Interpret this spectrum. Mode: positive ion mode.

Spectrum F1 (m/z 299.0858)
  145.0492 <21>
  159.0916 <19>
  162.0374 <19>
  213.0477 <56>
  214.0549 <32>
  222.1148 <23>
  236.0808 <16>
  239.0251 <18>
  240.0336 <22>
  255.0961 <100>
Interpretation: Losses from the precursor: CO2 to 255.0961. Ranked ion formulas (unconfirmed): C16H15N2O2S+ (74% of fragment height); C10H16N2NaO7+ (65% of fragment height). Eluted at 3.3 min.

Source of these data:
Acquired on: maXis
Run type: blank
Study: CF Strains ASM Media
